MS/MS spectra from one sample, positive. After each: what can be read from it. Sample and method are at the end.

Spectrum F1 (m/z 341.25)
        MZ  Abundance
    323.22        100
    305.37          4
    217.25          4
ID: Ion formula probably C20H37O2S+. This scan alone may not settle the call. tR 2561 s. Collision energy 35.

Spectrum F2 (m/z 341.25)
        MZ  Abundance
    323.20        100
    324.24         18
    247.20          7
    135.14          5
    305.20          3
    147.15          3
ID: Ion formula probably C20H37O2S+. This scan alone may not settle the call. tR 2541 s. Collision energy 35.

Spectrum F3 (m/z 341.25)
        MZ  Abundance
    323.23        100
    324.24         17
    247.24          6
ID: Ion formula probably C20H37O2S+. This scan alone may not settle the call. tR 2544 s. Collision energy 35.

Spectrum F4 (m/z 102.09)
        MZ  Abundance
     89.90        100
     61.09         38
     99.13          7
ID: Ion formula probably C5H12NO+. tR 2443 s. Collision energy 35.

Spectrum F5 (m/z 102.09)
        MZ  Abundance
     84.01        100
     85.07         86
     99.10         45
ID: Ion formula probably C5H12NO+. tR 2464 s. Collision energy 35.

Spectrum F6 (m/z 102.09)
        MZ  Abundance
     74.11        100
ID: Ion formula probably C5H12NO+. tR 2559 s. Collision energy 35.

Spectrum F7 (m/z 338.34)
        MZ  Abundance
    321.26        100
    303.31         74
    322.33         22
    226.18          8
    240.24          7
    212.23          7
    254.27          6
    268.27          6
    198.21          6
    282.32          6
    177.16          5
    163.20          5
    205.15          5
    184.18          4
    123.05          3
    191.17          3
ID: Ion formula probably C22H44NO+. This scan alone may not settle the call. tR 2842 s. Collision energy 35.

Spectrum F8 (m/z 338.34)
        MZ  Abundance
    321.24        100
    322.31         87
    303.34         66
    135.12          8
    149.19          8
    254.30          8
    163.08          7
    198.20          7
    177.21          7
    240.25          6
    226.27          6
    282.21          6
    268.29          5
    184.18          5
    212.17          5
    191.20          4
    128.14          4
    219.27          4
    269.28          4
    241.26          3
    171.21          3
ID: Ion formula probably C22H44NO+. This scan alone may not settle the call. tR 2843 s. Collision energy 35.

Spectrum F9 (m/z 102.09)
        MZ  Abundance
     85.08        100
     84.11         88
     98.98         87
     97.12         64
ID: Ion formula C5H12NO+; adduct and structure open. This scan alone may not settle the call. tR 2436 s. Collision energy 35.

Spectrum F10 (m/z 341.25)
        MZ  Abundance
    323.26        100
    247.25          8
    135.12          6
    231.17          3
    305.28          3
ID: Ion formula probably C20H37O2S+. This scan alone may not settle the call. tR 2559 s. Collision energy 35.

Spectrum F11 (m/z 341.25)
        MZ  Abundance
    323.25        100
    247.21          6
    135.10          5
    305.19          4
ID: Ion formula probably C20H37O2S+. This scan alone may not settle the call. tR 2556 s. Collision energy 35.

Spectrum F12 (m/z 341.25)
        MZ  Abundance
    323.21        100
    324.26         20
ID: Ion formula probably C20H37O2S+. This scan alone may not settle the call. tR 2550 s. Collision energy 35.

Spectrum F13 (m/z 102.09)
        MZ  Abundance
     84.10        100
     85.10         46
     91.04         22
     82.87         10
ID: Ion formula probably C5H12NO+. tR 2446 s. Collision energy 35.

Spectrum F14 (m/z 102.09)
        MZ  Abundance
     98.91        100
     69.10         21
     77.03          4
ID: Ion formula C5H12NO+; adduct and structure open. This scan alone may not settle the call. tR 2479 s. Collision energy 35.

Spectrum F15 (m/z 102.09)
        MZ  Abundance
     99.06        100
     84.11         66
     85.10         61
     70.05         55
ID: Ion formula probably C5H12NO+. This scan alone may not settle the call. tR 2570 s. Collision energy 35.

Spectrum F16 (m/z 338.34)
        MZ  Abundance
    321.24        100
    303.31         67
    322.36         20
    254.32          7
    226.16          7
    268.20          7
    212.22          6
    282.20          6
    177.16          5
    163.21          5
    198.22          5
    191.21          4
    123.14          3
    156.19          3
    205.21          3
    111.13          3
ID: Ion formula probably C22H44NO+. This scan alone may not settle the call. tR 2845 s. Collision energy 35.

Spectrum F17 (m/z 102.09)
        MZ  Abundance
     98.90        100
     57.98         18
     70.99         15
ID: Ion formula probably C5H12NO+. tR 2498 s. Collision energy 35.

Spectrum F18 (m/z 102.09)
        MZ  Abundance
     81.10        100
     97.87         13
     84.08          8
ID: Ion formula probably C5H12NO+. This scan alone may not settle the call. tR 2510 s. Collision energy 35.

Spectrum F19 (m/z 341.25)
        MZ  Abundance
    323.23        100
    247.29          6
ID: Ion formula probably C20H37O2S+. This scan alone may not settle the call. tR 2553 s. Collision energy 35.

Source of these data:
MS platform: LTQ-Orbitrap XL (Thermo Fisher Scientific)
Sample: blank injection
Title: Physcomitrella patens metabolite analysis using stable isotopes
